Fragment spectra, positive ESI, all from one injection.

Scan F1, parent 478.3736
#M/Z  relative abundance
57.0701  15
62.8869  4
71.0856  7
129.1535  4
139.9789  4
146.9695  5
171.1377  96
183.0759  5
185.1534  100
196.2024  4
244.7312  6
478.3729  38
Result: Likely 2-[2-[2-(2-octanoyloxyethoxy)ethoxy]ethoxy]ethyl nonanoate, CCCCCCCCC(=O)OCCOCCOCCOCCOC(=O)CCCCCCC (C25H48O7, [M+NH4]+). Likely class: Fatty Acyls. Estimated probability 0.74. It comes off at 535 s.
Peaks: 478.3729: C25H52NO7+ (precursor); 185.1534: C11H21O2+ (*CCOC(=O)CCCCCCCC); 171.1377: C10H19O2+; 71.0856: C5H11+ (*CCCCC); 57.0701: C4H9+ (*CCCC)
Candidates for C25H48O7 [M+NH4]+, with the chance of each: 2-[2-[2-(2-octanoyloxyethoxy)ethoxy]ethoxy]ethyl nonanoate, CCCCCCCCC(=O)OCCOCCOCCOCCOC(=O)CCCCCCC (0.74); CCCCCCCCC(=O)OCCOCCOCCOCCOC(=O)C(CC)CCCC (0.08); not listed (0.18)

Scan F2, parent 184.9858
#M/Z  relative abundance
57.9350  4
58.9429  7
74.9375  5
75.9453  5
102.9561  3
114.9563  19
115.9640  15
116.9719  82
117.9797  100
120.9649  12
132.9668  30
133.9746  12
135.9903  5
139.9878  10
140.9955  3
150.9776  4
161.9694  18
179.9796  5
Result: Likely inorganic or metal-containing ion. Estimated probability 0.80. It comes off at 525 s.

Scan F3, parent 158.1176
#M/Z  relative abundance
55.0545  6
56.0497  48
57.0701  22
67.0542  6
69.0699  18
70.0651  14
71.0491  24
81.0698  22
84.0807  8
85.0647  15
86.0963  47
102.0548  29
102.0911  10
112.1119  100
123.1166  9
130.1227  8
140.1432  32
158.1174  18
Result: Ion C8H16NO2+, likely [M+H]+ of C8H15NO2; structure open. Likely class: Carboxylic acids and derivatives. Estimated probability 0.84. It comes off at 538 s.
Peaks: 158.1174: C8H16NO2+ (precursor); 130.1227: C7H16NO+ (CO lost); 112.1119: C7H14N+ (CH2O2 lost); 102.0911: C5H12NO+ (C3H4O lost); 102.0548: C4H8NO2+ (C4H8 lost); 86.0963: C5H12N+ (C3H4O2 lost); 85.0647: C5H9O+ (C3H7NO lost); 84.0807: C5H10N+ (C3H6O2 lost); 81.0698: C6H9+ (C2H7NO2 lost); 71.0491: C4H7O+ (C4H9NO lost); 70.0651: C4H8N+ (C4H8O2 lost); 69.0699: C5H9+ (C3H7NO2 lost); 67.0542: C5H7+ (C3H9NO2 lost); 57.0701: C4H9+; 56.0497: C3H6N+; 55.0545: C4H7+

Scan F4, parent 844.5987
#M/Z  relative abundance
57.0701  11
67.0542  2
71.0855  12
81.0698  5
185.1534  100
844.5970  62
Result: Likely CCCCCCCCC(=O)OCCOCCOCCOCCOCCOCCOCCOCCOCCOCCOCCOCCOC(=O)CCCCCCCC (C42H82O15, [M+NH4]+). Estimated probability 0.72. It comes off at 527 s.
Peaks: 844.5970: C42H86NO15+ (precursor); 185.1534: C11H21O2+ (*CCOC(=O)CCCCCCCC); 81.0698: C6H9+; 71.0855: C5H11+ (*CCCCC); 57.0701: C4H9+ (*CCCC)
Candidates for C42H82O15 [M+NH4]+, with the chance of each: CCCCCCCCC(=O)OCCOCCOCCOCCOCCOCCOCCOCCOCCOCCOCCOCCOC(=O)CCCCCCCC (0.72); not listed (0.28)

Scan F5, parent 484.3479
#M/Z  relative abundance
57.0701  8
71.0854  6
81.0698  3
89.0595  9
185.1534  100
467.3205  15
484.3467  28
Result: Likely CCCCCCCCC(=O)OCCOCCOCCOCCOCCOCCOCCO (C23H46O9, [M+NH4]+). Likely class: Fatty Acyls. Estimated probability 0.72. It comes off at 545 s.
Peaks: 484.3467: C23H50NO9+ (precursor); 467.3205: C23H47O9+ (NH3 lost); 185.1534: C11H21O2+ (*CCOC(=O)CCCCCCCC); 89.0595: C4H9O2+ (*CCOCCO); 71.0854: C5H11+ (*CCCCC); 57.0701: C4H9+ (*CCCC)
Candidates for C23H46O9 [M+NH4]+, with the chance of each: CCCCCCCCC(=O)OCCOCCOCCOCCOCCOCCOCCO (0.72); not listed (0.28)

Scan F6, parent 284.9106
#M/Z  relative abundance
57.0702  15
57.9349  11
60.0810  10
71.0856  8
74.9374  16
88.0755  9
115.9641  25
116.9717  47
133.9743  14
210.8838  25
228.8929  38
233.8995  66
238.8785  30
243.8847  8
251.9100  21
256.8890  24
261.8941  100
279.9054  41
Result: Likely inorganic or metal-containing ion. Estimated probability 0.80. It comes off at 543 s.

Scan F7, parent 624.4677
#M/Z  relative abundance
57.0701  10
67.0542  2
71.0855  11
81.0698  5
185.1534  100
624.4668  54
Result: [M+NH4]+ of C32H62O10; best candidate, uncertain: CCCCCCCCC(=O)OCCOCCOCCOCCOCCOCCOCCOC(=O)CCCCCCCC. Likely class: Fatty Acyls. Estimated probability 0.51. It comes off at 537 s.
Peaks: 624.4668: C32H66NO10+ (precursor); 185.1534: C11H21O2+; 81.0698: C6H9+; 71.0855: C5H11+; 57.0701: C4H9+
Candidates for C32H62O10 [M+NH4]+, with the chance of each: CCCCCCCCC(=O)OCCOCCOCCOCCOCCOCCOCCOC(=O)CCCCCCCC (0.51); not listed (0.49)

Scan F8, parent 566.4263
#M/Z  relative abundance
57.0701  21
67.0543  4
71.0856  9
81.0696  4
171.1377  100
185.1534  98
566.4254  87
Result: [M+NH4]+ of C29H56O9; best candidate, uncertain: CCCCCCCCC(=O)OCCOCCOCCOCCOCCOCCOC(=O)CCCCCCC. Estimated probability 0.68. It comes off at 527 s.
Peaks: 566.4254: C29H60NO9+ (precursor); 185.1534: C11H21O2+; 171.1377: C10H19O2+; 71.0856: C5H11+; 67.0543: C5H7+; 57.0701: C4H9+
Candidates for C29H56O9 [M+NH4]+, with the chance of each: CCCCCCCCC(=O)OCCOCCOCCOCCOCCOCCOC(=O)CCCCCCC (0.68); CCCCCCCCC(=O)OCCOCCOCCOCCOCCOCCOC(=O)C(CC)CCCC (0.13); not listed (0.19)

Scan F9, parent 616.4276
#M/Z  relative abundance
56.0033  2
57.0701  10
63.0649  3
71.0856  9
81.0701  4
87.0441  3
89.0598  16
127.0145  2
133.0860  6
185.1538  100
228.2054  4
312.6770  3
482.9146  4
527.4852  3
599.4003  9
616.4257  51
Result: [M+NH4]+ of C29H58O12; best candidate, uncertain: CCCCCCCCC(=O)OCCOCCOCCOCCOCCOCCOCCOCCOCCOCCO. Estimated probability 0.68. It comes off at 519 s.
Peaks: 616.4257: C29H62NO12+ (precursor); 599.4003: C29H59O12+ (NH3 lost); 185.1538: C11H21O2+; 133.0860: C6H13O3+; 89.0598: C4H9O2+; 71.0856: C5H11+; 57.0701: C4H9+
Candidates for C29H58O12 [M+NH4]+, with the chance of each: CCCCCCCCC(=O)OCCOCCOCCOCCOCCOCCOCCOCCOCCOCCO (0.68); not listed (0.32)

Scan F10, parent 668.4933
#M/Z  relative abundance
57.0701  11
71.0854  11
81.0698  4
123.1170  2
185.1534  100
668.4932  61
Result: Likely CCCCCCCCC(=O)OCCOCCOCCOCCOCCOCCOCCOCCOC(=O)CCCCCCCC (C34H66O11, [M+NH4]+). Estimated probability 0.71. It comes off at 547 s.
Peaks: 668.4932: C34H70NO11+ (precursor); 185.1534: C11H21O2+ (*CCOC(=O)CCCCCCCC); 81.0698: C6H9+; 71.0854: C5H11+ (*CCCCC); 57.0701: C4H9+ (*CCCC)
Candidates for C34H66O11 [M+NH4]+, with the chance of each: CCCCCCCCC(=O)OCCOCCOCCOCCOCCOCCOCCOCCOC(=O)CCCCCCCC (0.71); not listed (0.29)

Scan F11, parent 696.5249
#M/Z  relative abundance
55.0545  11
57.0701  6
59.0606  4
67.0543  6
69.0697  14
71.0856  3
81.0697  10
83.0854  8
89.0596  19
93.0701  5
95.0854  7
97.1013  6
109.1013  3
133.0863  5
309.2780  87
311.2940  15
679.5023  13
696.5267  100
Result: [M+NH4]+ of C36H70O11; a weak lead is CCCCCCCCC=CCCCCCCCC(=O)OCCOCCOCCOCCOCCOCCOCCOCCOCCO or something close to it. Likely class: Fatty Acyls. Estimated probability 0.61. It comes off at 545 s.
Peaks: 696.5267: C36H74NO11+ (precursor); 679.5023: C36H71O11+ (NH3 lost); 311.2940: C20H39O2+; 309.2780: C20H37O2+; 133.0863: C6H13O3+; 97.1013: C7H13+; 95.0854: C7H11+; 93.0701: C7H9+; 89.0596: C4H9O2+; 83.0854: C6H11+; 81.0697: C6H9+; 69.0697: C5H9+; 67.0543: C5H7+; 57.0701: C4H9+; 55.0545: C4H7+
Candidates for C36H70O11 [M+NH4]+, with the chance of each: CCCCCCCCC=CCCCCCCCC(=O)OCCOCCOCCOCCOCCOCCOCCOCCOCCO (0.61); not listed (0.39)

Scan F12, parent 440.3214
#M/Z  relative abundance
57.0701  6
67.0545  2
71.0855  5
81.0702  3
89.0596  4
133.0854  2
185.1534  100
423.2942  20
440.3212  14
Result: [M+NH4]+ of C21H42O8; best candidate, uncertain: CCCCCCCCC(=O)OCCOCCOCCOCCOCCOCCO. Likely class: Fatty Acyls. Estimated probability 0.64. It comes off at 534 s.
Peaks: 440.3212: C21H46NO8+ (precursor); 423.2942: C21H43O8+ (NH3 lost); 185.1534: C11H21O2+; 89.0596: C4H9O2+; 71.0855: C5H11+; 57.0701: C4H9+
Candidates for C21H42O8 [M+NH4]+, with the chance of each: CCCCCCCCC(=O)OCCOCCOCCOCCOCCOCCO (0.64); CC(CC(=O)OCCOCCOCCOCCOCCOCCO)CC(C)(C)C (0.05); not listed (0.31)

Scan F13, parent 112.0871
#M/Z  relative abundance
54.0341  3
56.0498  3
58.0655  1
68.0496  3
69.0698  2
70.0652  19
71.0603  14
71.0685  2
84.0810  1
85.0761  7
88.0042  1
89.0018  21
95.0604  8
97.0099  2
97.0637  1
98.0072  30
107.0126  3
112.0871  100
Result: Composition C5H10N3+; not identified further. A better scan would help confirm this. It comes off at 522 s.

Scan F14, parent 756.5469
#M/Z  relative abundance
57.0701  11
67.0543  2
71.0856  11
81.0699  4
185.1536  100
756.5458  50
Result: Likely CCCCCCCCC(=O)OCCOCCOCCOCCOCCOCCOCCOCCOCCOCCOC(=O)CCCCCCCC (C38H74O13, [M+NH4]+). Likely class: Glycerolipids. Estimated probability 0.72. It comes off at 531 s.
Peaks: 756.5458: C38H78NO13+ (precursor); 185.1536: C11H21O2+ (*CCOC(=O)CCCCCCCC); 81.0699: C6H9+; 71.0856: C5H11+ (*CCCCC); 57.0701: C4H9+ (*CCCC)
Candidates for C38H74O13 [M+NH4]+, with the chance of each: CCCCCCCCC(=O)OCCOCCOCCOCCOCCOCCOCCOCCOCCOCCOC(=O)CCCCCCCC (0.72); not listed (0.28)

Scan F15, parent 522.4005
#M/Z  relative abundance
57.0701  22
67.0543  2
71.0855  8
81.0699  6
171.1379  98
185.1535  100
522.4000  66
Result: Likely CCCCCCCCC(=O)OCCOCCOCCOCCOCCOC(=O)CCCCCCC (C27H52O8, [M+NH4]+). Likely class: Glycerolipids. Estimated probability 0.75. It comes off at 531 s.
Peaks: 522.4000: C27H56NO8+ (precursor); 185.1535: C11H21O2+ (*CCOC(=O)CCCCCCCC); 171.1379: C10H19O2+; 81.0699: C6H9+; 71.0855: C5H11+ (*CCCCC); 57.0701: C4H9+ (*CCCC)
Candidates for C27H52O8 [M+NH4]+, with the chance of each: CCCCCCCCC(=O)OCCOCCOCCOCCOCCOC(=O)CCCCCCC (0.75); not listed (0.25)

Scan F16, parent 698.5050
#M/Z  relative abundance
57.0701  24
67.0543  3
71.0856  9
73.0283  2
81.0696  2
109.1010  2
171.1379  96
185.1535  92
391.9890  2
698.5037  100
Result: Likely CCCCCCCCC(=O)OCCOCCOCCOCCOCCOCCOCCOCCOCCOC(=O)CCCCCCC (C35H68O12, [M+NH4]+). Estimated probability 0.72. It comes off at 520 s.
Peaks: 698.5037: C35H72NO12+ (precursor); 185.1535: C11H21O2+ (*CCOC(=O)CCCCCCCC); 171.1379: C10H19O2+; 71.0856: C5H11+ (*CCCCC); 57.0701: C4H9+ (*CCCC)
Candidates for C35H68O12 [M+NH4]+, with the chance of each: CCCCCCCCC(=O)OCCOCCOCCOCCOCCOCCOCCOCCOCCOC(=O)CCCCCCC (0.72); CCCCCCCCC(=O)OCCOCCOCCOCCOCCOCCOCCOCCOCCOC(=O)C(CC)CCCC (0.04); not listed (0.24)

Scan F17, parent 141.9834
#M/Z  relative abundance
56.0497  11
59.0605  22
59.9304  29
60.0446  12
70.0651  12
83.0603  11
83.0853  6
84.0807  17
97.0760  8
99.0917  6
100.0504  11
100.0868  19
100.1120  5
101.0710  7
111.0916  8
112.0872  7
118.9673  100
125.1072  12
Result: Reads as chromium adduct ion (CrC2H6N2O2+). A better scan would help confirm this. Estimated probability 0.69. It comes off at 546 s.

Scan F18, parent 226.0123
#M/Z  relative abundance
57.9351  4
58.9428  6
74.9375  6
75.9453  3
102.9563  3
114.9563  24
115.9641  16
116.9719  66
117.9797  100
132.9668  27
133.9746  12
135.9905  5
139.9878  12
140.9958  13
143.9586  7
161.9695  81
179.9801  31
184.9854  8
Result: Likely inorganic or metal-containing ion. Estimated probability 0.80. It comes off at 531 s.

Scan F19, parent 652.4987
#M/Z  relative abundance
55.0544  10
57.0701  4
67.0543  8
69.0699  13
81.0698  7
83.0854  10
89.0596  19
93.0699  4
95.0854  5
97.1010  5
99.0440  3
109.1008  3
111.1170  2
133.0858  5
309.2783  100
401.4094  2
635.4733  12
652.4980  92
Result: [M+NH4]+ of C34H66O10; a weak lead is CCCCCCCCC=CCCCCCCCC(=O)OCCOCCOCCOCCOCCOCCOCCOCCO or something close to it. Likely class: Fatty Acyls. Estimated probability 0.56. It comes off at 546 s.
Peaks: 652.4980: C34H70NO10+ (precursor); 635.4733: C34H67O10+ (NH3 lost); 309.2783: C20H37O2+; 97.1010: C7H13+; 95.0854: C7H11+; 83.0854: C6H11+; 81.0698: C6H9+; 69.0699: C5H9+; 67.0543: C5H7+; 55.0544: C4H7+
Candidates for C34H66O10 [M+NH4]+, with the chance of each: CCCCCCCCC=CCCCCCCCC(=O)OCCOCCOCCOCCOCCOCCOCCOCCO (0.56); not listed (0.44)

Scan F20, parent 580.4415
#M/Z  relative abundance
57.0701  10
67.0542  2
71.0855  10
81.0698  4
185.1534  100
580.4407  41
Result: Likely CCCCCCCCC(=O)OCCOCCOCCOCCOCCOCCOC(=O)CCCCCCCC (C30H58O9, [M+NH4]+). Estimated probability 0.77. It comes off at 539 s.
Peaks: 580.4407: C30H62NO9+ (precursor); 185.1534: C11H21O2+ (*CCOC(=O)CCCCCCCC); 71.0855: C5H11+ (*CCCCC); 57.0701: C4H9+ (*CCCC)
Candidates for C30H58O9 [M+NH4]+, with the chance of each: CCCCCCCCC(=O)OCCOCCOCCOCCOCCOCCOC(=O)CCCCCCCC (0.77); not listed (0.23)

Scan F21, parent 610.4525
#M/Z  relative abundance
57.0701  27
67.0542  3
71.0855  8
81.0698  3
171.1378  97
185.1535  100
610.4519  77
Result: Likely CCCCCCCCC(=O)OCCOCCOCCOCCOCCOCCOCCOC(=O)CCCCCCC (C31H60O10, [M+NH4]+). Estimated probability 0.72. It comes off at 525 s.
Peaks: 610.4519: C31H64NO10+ (precursor); 185.1535: C11H21O2+ (*CCOC(=O)CCCCCCCC); 171.1378: C10H19O2+; 71.0855: C5H11+ (*CCCCC); 57.0701: C4H9+ (*CCCC)
Candidates for C31H60O10 [M+NH4]+, with the chance of each: CCCCCCCCC(=O)OCCOCCOCCOCCOCCOCCOCCOC(=O)CCCCCCC (0.72); CCCCCCCCC(=O)OCCOCCOCCOCCOCCOCCOCCOC(=O)C(CC)CCCC (0.04); not listed (0.24)

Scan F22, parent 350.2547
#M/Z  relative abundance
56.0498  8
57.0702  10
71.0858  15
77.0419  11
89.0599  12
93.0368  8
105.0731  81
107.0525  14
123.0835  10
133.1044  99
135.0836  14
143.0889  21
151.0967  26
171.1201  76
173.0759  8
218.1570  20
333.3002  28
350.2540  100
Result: Fragments with one fitting formula: 89.0599 C4H9O2+, 71.0858 C5H11+, 57.0702 C4H9+, 56.0498 C3H6N+. No confident formula. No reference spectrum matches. It comes off at 520 s.

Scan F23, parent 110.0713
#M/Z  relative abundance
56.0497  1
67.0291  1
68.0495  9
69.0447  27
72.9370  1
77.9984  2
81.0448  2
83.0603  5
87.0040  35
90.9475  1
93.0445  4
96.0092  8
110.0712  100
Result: Composition C5H8N3+; not identified further. Estimated probability 1.00. It comes off at 548 s.
Peaks: 110.0712: C5H8N3+ (precursor); 93.0445: C5H5N2+ (NH3 lost); 83.0603: C4H7N2+ (HCN lost); 81.0448: C4H5N2+ (CH3N lost); 69.0447: C3H5N2+ (C2H3N lost); 68.0495: C4H6N+ (CH2N2 lost)

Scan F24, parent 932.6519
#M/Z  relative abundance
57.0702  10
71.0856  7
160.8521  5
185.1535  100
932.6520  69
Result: Tentative composition C46H94NO17+. Estimated probability 0.60. It comes off at 525 s.
Peaks: 932.6520: C46H94NO17+ (precursor); 185.1535: C11H21O2+; 71.0856: C5H11+; 57.0702: C4H9+
Candidates for C46H90O17 [M+NH4]+, with the chance of each: CCCCCCCCC(=O)OCCOCCOCCOCCOCCOCCOCCOCCOCCOCCOCCOCCOCCOCCOC(=O)CCCCCCCC (in silico) (0.23); not listed (0.77)

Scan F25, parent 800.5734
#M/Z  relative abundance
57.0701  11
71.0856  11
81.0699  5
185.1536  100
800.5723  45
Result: [M+NH4]+ of C40H78O14; best candidate, uncertain: CCCCCCCCC(=O)OCCOCCOCCOCCOCCOCCOCCOCCOCCOCCOCCOC(=O)CCCCCCCC. Likely class: Glycerolipids. Estimated probability 0.54. It comes off at 528 s.
Peaks: 800.5723: C40H82NO14+ (precursor); 185.1536: C11H21O2+; 81.0699: C6H9+; 71.0856: C5H11+; 57.0701: C4H9+
Candidates for C40H78O14 [M+NH4]+, with the chance of each: CCCCCCCCC(=O)OCCOCCOCCOCCOCCOCCOCCOCCOCCOCCOCCOC(=O)CCCCCCCC (0.54); not listed (0.46)

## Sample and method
Organism or sample type: Pseudomonas aeruginosa
Instrument: Q Exactive
Study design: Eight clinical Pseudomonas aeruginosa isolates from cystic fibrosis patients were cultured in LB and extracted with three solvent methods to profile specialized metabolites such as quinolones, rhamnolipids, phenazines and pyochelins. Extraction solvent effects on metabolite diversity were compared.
Sample metadata: strain: isolate VVP68; extract: ethyl acetate then methanol; health: cystic fibrosis clinical isolate; medium: Lysogeny Broth (LB); material: culture
Title: P aeruginosa specialized metabolome
